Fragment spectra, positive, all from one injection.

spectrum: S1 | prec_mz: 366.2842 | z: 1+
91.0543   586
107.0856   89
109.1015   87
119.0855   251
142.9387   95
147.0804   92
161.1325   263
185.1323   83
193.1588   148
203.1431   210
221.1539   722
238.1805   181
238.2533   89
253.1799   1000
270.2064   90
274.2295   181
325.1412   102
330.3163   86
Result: Small ions: 161.1325 C12H17+, 119.0855 C9H11+, 109.1015 C8H13+, 107.0856 C8H11+, 91.0543 C7H7+. Retention time: 615 s.

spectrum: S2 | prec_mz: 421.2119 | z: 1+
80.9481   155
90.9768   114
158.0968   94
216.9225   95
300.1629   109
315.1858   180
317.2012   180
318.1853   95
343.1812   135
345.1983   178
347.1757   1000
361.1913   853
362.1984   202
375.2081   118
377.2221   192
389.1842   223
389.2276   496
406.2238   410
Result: Small ions: 158.0968 C11H12N+. Retention time: 622 s.

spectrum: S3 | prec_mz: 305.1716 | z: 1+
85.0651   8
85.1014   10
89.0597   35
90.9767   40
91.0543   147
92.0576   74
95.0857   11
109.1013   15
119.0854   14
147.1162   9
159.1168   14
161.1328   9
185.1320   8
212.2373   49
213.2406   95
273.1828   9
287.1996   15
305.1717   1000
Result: Small ions: 161.1328 C12H17+, 119.0854 C9H11+, 109.1013 C8H13+, 95.0857 C7H11+, 91.0543 C7H7+, 89.0597 C4H9O2+, 85.1014 C6H13+, 85.0651 C5H9O+. Retention time: 624 s.

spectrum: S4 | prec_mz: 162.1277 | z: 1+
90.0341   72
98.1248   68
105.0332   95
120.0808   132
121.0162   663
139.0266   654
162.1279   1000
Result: Small ions: 120.0808 C8H10N+, 90.0341 C6H4N+. Retention time: 626 s.

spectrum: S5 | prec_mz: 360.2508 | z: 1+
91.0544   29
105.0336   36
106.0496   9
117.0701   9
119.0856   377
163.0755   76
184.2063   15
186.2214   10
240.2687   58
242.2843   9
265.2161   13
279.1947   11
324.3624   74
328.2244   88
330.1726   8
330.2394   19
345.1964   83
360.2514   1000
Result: Small ions: 119.0856 C9H11+, 91.0544 C7H7+. Retention time: 629 s.

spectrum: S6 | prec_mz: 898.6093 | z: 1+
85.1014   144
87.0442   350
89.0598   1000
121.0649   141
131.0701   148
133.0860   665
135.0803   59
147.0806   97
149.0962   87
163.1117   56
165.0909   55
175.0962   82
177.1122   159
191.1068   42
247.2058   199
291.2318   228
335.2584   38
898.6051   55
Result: Small ions: 163.1117 C11H15O+, 149.0962 C10H13O+, 135.0803 C9H11O+, 133.0860 C6H13O3+, 131.0701 C6H11O3+, 121.0649 C8H9O+, 89.0598 C4H9O2+, 87.0442 C4H7O2+, 85.1014 C6H13+. Retention time: 634 s.

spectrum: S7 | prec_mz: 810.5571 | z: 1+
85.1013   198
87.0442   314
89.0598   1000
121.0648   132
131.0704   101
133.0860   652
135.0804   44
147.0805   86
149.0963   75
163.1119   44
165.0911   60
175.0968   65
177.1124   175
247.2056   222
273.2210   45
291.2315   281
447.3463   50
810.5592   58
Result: Small ions: 149.0963 C10H13O+, 133.0860 C6H13O3+, 131.0704 C6H11O3+, 121.0648 C8H9O+, 89.0598 C4H9O2+, 87.0442 C4H7O2+, 85.1013 C6H13+. Retention time: 635 s.

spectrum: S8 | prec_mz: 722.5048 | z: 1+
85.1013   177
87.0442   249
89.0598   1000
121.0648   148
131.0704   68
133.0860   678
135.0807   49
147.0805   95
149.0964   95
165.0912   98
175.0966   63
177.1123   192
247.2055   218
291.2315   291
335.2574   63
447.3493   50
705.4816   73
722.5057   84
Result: Small ions: 149.0964 C10H13O+, 133.0860 C6H13O3+, 131.0704 C6H11O3+, 121.0648 C8H9O+, 89.0598 C4H9O2+, 87.0442 C4H7O2+, 85.1013 C6H13+. Retention time: 638 s.

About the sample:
Source given for the study: environmental samples
Acquired on: Q Exactive
Preparation in this study: Seawater dissolved organic matter extracted by solid phase extraction on PPL cartridges; analysed by LC-MS/MS on a Q Exactive.
Setting: coral reef
Extract: PPL solid phase extraction
Material: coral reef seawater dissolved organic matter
Title: Coral Reef DOM - HRAMP
